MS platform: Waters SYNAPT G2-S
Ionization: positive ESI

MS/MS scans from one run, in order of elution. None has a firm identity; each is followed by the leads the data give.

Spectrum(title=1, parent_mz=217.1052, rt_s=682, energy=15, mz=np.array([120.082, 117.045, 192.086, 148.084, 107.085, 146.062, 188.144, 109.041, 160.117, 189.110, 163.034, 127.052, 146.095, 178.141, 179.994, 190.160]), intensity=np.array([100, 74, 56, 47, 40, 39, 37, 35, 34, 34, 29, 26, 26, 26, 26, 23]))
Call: Precursor loses CO to 189.110. Fragments with one fitting formula: 107.085 C8H11+. No confident formula. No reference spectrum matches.

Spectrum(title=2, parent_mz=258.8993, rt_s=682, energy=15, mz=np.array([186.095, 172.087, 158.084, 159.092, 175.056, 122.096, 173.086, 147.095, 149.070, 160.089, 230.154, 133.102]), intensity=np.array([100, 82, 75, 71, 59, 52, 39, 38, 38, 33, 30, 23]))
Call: No confident formula. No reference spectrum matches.

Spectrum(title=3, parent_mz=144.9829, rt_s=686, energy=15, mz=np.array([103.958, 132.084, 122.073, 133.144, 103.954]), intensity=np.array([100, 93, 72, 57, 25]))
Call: Tentative composition C5H2N2NaS+. A better scan would help confirm this. Much of the strong signal is not assigned to this ion.

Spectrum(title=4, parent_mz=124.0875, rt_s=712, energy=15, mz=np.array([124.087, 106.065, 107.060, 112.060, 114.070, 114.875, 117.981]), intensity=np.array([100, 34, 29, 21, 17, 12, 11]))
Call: Ion formula C6H10N3+; adduct and structure open. A better scan would help confirm this.

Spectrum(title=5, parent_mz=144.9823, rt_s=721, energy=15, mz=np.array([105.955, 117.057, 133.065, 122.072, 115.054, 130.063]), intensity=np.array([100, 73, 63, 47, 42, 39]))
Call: Tentative composition C5H2N2NaS+. A better scan would help confirm this. Much of the strong signal is not assigned to this ion.

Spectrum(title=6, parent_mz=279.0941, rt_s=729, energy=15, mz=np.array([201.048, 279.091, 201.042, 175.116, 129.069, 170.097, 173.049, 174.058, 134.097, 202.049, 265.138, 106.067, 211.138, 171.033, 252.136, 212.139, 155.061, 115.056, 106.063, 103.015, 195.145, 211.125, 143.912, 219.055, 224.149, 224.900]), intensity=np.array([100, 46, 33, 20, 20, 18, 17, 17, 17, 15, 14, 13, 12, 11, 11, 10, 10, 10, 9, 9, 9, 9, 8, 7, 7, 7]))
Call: Ion formula C18H16OP+; adduct and structure open. A better scan would help confirm this.

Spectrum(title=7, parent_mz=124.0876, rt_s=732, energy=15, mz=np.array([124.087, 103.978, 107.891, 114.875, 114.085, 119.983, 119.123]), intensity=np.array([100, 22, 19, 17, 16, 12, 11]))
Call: Tentative composition C6H10N3+. A better scan would help confirm this.

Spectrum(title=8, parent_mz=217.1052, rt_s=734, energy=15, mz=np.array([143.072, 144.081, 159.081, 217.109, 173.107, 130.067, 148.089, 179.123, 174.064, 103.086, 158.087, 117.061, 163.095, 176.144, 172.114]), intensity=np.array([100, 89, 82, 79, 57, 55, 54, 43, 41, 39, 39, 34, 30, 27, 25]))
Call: No confident formula. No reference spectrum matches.

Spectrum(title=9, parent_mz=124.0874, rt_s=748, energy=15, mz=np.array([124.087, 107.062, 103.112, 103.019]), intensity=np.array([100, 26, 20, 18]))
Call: Tentative composition C6H10N3+. A better scan would help confirm this.

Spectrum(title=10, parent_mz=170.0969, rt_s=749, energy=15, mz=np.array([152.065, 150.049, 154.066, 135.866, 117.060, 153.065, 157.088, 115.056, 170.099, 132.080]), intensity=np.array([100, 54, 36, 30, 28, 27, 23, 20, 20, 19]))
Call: Ion formula C12H12N+; adduct and structure open. Much of the strong signal is not assigned to this ion.

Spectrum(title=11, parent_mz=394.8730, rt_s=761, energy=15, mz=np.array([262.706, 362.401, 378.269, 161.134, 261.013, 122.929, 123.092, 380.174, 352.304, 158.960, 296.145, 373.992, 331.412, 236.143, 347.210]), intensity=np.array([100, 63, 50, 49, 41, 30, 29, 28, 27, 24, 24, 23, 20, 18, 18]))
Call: Fragments with one fitting formula: 161.134 C12H17+, 123.092 C7H11N2+. No confident formula. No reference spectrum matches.

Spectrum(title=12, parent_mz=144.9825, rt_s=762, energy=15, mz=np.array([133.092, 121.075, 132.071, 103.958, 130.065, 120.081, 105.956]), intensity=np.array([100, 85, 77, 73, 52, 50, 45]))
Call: Tentative composition C5H2N2NaS+. A better scan would help confirm this. Much of the strong signal is not assigned to this ion.

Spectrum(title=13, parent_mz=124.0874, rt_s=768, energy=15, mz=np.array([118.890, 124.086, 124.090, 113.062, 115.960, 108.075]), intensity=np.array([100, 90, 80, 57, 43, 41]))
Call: Ion formula C6H10N3+; adduct and structure open. A better scan would help confirm this. Much of the strong signal is not assigned to this ion.

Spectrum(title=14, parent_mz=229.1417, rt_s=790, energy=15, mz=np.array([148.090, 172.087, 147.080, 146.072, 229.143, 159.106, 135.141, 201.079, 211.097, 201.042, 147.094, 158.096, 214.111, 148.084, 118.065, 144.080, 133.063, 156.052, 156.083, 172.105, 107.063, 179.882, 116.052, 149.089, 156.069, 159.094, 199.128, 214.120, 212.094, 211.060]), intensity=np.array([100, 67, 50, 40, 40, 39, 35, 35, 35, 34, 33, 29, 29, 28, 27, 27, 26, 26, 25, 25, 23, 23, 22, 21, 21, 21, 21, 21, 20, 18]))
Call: Fragments with one fitting formula: 118.065 C8H8N+. No confident formula. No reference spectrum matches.

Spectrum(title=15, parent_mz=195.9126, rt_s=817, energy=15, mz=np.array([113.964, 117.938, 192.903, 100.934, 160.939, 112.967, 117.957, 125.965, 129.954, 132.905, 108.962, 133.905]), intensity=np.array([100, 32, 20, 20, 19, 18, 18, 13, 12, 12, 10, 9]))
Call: Reads as inorganic or metal-containing ion. A better scan would help confirm this.
